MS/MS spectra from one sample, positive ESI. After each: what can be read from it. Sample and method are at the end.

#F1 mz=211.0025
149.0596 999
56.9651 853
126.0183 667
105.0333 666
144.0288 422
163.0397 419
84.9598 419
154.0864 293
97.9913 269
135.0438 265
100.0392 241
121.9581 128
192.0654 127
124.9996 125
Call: Formula: undetermined. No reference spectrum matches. tR 2.6 min.

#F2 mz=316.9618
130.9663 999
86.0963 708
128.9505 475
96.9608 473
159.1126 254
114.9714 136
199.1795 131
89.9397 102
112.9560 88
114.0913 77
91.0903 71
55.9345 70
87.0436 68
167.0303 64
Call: Low-mass fragments fit 87.0436 C4H7O2+, 86.0963 C5H12N+. Commonly read as 86.0963 (leucine or isoleucine immonium), though other structures fit. Formula: undetermined. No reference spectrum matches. tR 2.3 min.

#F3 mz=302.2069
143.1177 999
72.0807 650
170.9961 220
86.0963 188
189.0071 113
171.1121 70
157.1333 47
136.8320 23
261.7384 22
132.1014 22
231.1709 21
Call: Low-mass fragments fit 86.0963 C5H12N+, 72.0807 C4H10N+. Commonly read as 86.0963 (leucine or isoleucine immonium), though other structures fit. Formula: undetermined. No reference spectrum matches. tR 2.5 min.

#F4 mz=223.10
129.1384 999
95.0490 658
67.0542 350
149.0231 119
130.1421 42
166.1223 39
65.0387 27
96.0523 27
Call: Low-mass fragments fit 67.0542 C5H7+. Formula: undetermined. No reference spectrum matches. tR 2.5 min.

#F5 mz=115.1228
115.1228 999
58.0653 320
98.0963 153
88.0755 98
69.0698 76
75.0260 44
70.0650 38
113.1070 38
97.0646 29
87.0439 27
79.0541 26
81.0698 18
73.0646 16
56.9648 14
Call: Possibly a dimer of the ion at 58.0653. Low-mass fragments fit 113.1070 C6H13N2+, 98.0963 C6H12N+, 70.0650 C4H8N+, 69.0698 C5H9+, 58.0653 C3H8N+. Formula: undetermined. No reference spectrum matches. tR 2.3 min.

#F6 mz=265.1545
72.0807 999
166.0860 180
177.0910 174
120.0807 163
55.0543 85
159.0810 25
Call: Low-mass fragments fit 120.0807 C8H10N+, 72.0807 C4H10N+, 55.0543 C4H7+. Commonly read as 120.0807 (phenylalanine immonium), though other structures fit. Formula: undetermined. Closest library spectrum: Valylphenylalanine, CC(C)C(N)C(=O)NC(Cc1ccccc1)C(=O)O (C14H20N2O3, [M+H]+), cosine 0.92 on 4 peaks; too weak to name it. tR 2.7 min.

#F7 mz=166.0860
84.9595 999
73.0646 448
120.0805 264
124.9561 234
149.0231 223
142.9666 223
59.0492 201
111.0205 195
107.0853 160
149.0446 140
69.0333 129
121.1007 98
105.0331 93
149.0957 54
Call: Low-mass fragments fit 120.0805 C8H10N+, 107.0853 C8H11+, 59.0492 C3H7O+. Commonly read as 120.0805 (phenylalanine immonium), though other structures fit. Formula: undetermined. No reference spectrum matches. tR 2.4 min.

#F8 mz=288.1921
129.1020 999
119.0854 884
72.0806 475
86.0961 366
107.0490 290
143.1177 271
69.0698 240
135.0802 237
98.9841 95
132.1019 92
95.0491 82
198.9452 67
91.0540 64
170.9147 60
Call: Low-mass fragments fit 119.0854 C9H11+, 91.0540 C7H7+, 86.0961 C5H12N+, 72.0806 C4H10N+, 69.0698 C5H9+. Commonly read as 86.0961 (leucine or isoleucine immonium), though other structures fit. Formula: undetermined. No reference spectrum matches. tR 2.4 min.

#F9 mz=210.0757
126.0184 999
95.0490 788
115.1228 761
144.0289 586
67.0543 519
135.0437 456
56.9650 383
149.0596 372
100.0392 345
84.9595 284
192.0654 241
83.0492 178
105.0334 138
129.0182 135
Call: Low-mass fragments fit 126.0184 C5H4NO3+, 100.0392 C4H6NO2+, 67.0543 C5H7+. Formula: undetermined. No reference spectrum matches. tR 2.3 min.

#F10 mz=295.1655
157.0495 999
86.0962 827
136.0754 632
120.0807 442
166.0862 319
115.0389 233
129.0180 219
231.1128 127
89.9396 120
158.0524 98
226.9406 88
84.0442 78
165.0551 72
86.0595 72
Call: Low-mass fragments fit 120.0807 C8H10N+, 115.0389 C5H7O3+, 86.0962 C5H12N+, 86.0595 C4H8NO+, 84.0442 C4H6NO+. Commonly read as 120.0807 (phenylalanine immonium), 86.0962 (leucine or isoleucine immonium), though other structures fit. Formula: undetermined. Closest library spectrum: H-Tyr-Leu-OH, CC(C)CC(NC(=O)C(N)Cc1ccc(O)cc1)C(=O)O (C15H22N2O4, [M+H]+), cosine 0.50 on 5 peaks; too weak to name it. tR 2.2 min.

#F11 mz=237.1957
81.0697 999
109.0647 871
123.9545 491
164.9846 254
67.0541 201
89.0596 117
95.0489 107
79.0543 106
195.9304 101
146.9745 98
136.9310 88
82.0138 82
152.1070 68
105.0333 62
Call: Low-mass fragments fit 81.0697 C6H9+, 79.0543 C6H7+, 67.0541 C5H7+. Formula: undetermined. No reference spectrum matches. tR 2.5 min.

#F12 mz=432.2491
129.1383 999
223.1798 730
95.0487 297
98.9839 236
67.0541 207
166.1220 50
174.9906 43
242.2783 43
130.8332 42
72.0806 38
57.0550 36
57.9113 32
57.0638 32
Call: Low-mass fragments fit 129.1383 C7H17N2+, 67.0541 C5H7+. Formula: undetermined. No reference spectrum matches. tR 2.4 min.

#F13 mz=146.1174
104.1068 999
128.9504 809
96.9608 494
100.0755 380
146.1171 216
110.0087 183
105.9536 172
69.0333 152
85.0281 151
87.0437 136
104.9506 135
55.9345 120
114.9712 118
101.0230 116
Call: Low-mass fragments fit 104.1068 C5H14NO+, 87.0437 C4H7O2+. Commonly read as 104.1068 (choline), though other structures fit. Formula: undetermined. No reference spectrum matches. tR 2.5 min.

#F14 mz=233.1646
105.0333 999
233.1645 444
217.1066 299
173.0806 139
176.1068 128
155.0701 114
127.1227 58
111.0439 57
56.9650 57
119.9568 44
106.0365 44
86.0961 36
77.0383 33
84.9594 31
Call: Low-mass fragments fit 127.1227 C7H15N2+. Formula: undetermined. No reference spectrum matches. tR 2.3 min.

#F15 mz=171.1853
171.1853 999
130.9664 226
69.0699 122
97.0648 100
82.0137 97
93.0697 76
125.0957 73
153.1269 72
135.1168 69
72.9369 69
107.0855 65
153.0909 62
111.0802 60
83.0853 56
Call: Low-mass fragments fit 83.0853 C6H11+, 69.0699 C5H9+. Formula: undetermined. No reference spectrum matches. tR 2.4 min.

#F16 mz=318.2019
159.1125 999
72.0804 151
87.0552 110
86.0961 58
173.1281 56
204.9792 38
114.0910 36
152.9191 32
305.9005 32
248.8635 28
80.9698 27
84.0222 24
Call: Low-mass fragments fit 87.0552 C3H7N2O+, 86.0961 C5H12N+, 72.0804 C4H10N+. Formula: undetermined. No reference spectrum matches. tR 2.3 min.

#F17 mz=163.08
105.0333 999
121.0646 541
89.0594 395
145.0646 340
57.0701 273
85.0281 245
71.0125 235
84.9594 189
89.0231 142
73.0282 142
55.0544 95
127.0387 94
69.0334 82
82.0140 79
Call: Low-mass fragments fit 89.0594 C4H9O2+, 73.0282 C3H5O2+, 57.0701 C4H9+, 55.0544 C4H7+. Commonly read as 89.0594 (polyethylene glycol unit), though other structures fit. Formula: undetermined. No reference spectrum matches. tR 2.4 min.

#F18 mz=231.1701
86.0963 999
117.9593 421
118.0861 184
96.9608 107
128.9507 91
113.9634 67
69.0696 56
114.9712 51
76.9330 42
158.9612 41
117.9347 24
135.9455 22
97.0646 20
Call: Low-mass fragments fit 118.0861 C5H12NO2+, 86.0963 C5H12N+, 69.0696 C5H9+. Commonly read as 86.0963 (leucine or isoleucine immonium), though other structures fit. Formula: undetermined. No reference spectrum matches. tR 2.4 min.

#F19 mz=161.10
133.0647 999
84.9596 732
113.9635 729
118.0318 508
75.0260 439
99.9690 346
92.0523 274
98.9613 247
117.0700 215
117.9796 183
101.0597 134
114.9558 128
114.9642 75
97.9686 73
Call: Best ion formula, uncertain: C7H14NO3+. The selected precursor is its M+1 isotope peak. tR 2.5 min.

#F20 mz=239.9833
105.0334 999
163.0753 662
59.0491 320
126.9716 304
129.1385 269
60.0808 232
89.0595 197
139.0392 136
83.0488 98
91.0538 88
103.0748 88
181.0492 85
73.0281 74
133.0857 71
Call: Formula: undetermined. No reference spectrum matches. tR 2.7 min.

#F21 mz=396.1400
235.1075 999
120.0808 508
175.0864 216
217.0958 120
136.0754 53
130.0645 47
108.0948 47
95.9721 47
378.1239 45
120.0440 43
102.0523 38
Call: Low-mass fragments fit 120.0808 C8H10N+. Commonly read as 120.0808 (phenylalanine immonium), though other structures fit. Formula: undetermined. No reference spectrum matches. tR 2.3 min.

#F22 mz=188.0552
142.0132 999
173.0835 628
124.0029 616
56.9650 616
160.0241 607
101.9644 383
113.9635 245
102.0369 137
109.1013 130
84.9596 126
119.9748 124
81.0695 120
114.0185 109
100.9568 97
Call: Low-mass fragments fit 142.0132 C5H4NO4+, 114.0185 C4H4NO3+. Formula: undetermined. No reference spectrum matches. tR 2.4 min.

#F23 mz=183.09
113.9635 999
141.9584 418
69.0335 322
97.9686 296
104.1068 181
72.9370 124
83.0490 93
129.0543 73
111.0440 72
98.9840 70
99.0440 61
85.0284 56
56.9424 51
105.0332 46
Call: Low-mass fragments fit 104.1068 C5H14NO+. Commonly read as 104.1068 (choline), though other structures fit. Formula: undetermined. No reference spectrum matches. tR 2.4 min.

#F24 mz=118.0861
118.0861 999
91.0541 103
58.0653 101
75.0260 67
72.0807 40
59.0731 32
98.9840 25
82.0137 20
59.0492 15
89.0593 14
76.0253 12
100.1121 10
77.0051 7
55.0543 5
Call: Low-mass fragments fit 89.0593 C4H9O2+, 72.0807 C4H10N+, 59.0492 C3H7O+, 58.0653 C3H8N+. Formula: undetermined. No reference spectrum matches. tR 2.3 min.

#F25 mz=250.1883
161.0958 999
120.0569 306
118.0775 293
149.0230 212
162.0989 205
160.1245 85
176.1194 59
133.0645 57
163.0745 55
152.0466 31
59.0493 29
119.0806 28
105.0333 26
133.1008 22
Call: Best ion formula, uncertain: C16H25O2+. The selected precursor is its M+1 isotope peak. tR 2.5 min.

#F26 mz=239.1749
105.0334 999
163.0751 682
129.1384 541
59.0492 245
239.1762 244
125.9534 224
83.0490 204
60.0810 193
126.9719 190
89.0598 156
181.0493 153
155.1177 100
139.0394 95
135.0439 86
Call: Low-mass fragments fit 129.1384 C7H17N2+, 89.0598 C4H9O2+, 60.0810 C3H10N+, 59.0492 C3H7O+. Commonly read as 89.0598 (polyethylene glycol unit), though other structures fit. Formula: undetermined. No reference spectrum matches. tR 2.4 min.

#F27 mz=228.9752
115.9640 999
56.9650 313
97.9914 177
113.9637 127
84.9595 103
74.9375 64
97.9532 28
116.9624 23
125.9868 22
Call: Likely inorganic or metal-containing ion. tR 2.7 min.

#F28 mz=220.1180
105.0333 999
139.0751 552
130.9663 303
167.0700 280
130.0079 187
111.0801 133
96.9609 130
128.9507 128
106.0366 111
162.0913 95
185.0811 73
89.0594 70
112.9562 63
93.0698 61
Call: Low-mass fragments fit 89.0594 C4H9O2+. Formula: undetermined. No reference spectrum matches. tR 2.6 min.

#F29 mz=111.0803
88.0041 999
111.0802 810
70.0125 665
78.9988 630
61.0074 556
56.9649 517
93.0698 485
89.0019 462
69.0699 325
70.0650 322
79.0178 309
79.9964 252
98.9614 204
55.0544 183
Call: Low-mass fragments fit 93.0698 C7H9+, 70.0650 C4H8N+, 69.0699 C5H9+, 55.0544 C4H7+. Commonly read as 70.0650 (proline immonium), though other structures fit. Formula: undetermined. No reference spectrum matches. tR 2.4 min.

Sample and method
Organisms in the study include: Bacteria, Fungi
Acquired on: Q Exactive Plus
Method: reverse phase LC-MS/MS, Q Exactive Plus
Extract: ethanol swab extract
Material: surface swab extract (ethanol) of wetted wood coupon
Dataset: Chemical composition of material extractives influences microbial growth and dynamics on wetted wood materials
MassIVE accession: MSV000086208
